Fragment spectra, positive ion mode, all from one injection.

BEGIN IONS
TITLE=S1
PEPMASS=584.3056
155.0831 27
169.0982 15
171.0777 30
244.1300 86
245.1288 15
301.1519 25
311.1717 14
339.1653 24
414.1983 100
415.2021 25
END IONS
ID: Tentative composition C25H42N7O9+. (p = 0.64). Observed at 3.2 min.
Peak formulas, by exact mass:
- 169.0982: C8H13N2O2+
- 245.1288: C14H17N2O2+
- 301.1519: C12H21N4O5+
- 414.1983: C17H28N5O7+

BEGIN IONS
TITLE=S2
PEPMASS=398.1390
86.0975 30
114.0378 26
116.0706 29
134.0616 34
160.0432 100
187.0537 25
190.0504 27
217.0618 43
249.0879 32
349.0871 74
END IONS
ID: Tentative composition C17H24N3O6S+. (p = 0.70). Observed at 3.4 min.
Peak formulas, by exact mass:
- 86.0975: C5H12N+
- 114.0378: C5H8NS+
- 116.0706: C5H10NO2+
- 160.0432: C6H10NO2S+
- 190.0504: C10H8NO3+
- 217.0618: C11H9N2O3+
- 249.0879: C12H13N2O4+
- 349.0871: C16H17N2O5S+ loss of CH7NO
Ranked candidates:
- 0.30 COC(=O)C(NC(=O)C(N)c1ccc(O)cc1)C1NC(C(=O)O)C(C)(C)S1 as [M+H]+
- 0.07 COC1(NC(=O)Cc2ccccc2O)C(=O)N2C(C(=O)O)C(C)(C)SC21 as [M+NH4]+
- 0.03 COC1(NC(=O)Cc2cccc(O)c2)C(=O)N2C(C(=O)O)C(C)(C)SC21 as [M+NH4]+
- 0.03 COC1(NC(=O)COc2ccccc2)C(=O)N2C(C(=O)O)C(C)(C)SC21 as [M+NH4]+
- 0.57 not listed

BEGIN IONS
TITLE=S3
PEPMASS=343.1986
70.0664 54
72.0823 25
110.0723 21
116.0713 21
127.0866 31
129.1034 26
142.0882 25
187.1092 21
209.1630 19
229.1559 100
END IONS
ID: Fragments with one fitting formula: 116.0713 C5H10NO2+. Observed at 3.2 min.

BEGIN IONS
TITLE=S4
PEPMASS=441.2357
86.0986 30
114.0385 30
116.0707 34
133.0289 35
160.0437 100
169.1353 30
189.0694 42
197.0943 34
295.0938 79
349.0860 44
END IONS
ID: Fragments with one fitting formula: 116.0707 C5H10NO2+. Observed at 3.2 min.

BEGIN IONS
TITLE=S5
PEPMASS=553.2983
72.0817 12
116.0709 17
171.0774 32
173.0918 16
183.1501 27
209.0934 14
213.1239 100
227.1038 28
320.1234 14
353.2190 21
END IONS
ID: Candidate ion formulas, none certain: C25H41N6O8+ 0.10. Fragments with one fitting formula: 173.0918 C7H13N2O3+, 116.0709 C5H10NO2+. Observed at 3.4 min.

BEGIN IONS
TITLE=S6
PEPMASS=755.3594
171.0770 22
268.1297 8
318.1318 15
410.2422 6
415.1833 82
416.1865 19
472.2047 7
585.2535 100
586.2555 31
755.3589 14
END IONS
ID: Tentative composition C32H51N8O13+. (p = 0.68). Observed at 3.3 min.
Peak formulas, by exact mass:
- 171.0770: C7H11N2O3+
- 318.1318: C13H16N7O3+
- 755.3589: C32H51N8O13+ precursor

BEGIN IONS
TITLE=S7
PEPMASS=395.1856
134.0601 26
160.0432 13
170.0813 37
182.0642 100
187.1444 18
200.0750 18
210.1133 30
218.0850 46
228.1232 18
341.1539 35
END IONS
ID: Neutral losses: 3 H2O to 341.1539. Observed at 3.3 min.

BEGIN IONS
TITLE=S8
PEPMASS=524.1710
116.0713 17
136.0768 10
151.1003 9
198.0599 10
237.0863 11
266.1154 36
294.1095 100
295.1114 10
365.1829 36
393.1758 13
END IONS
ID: Fragments with one fitting formula: 116.0713 C5H10NO2+. Observed at 3.3 min.

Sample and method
Species: Acinonyx jubatus
Mass spectrometer: maXis
Material: feces
Treatment: original diet (Special Beef)
Method: C18 positive ESI maXis
Health: healthy
Title: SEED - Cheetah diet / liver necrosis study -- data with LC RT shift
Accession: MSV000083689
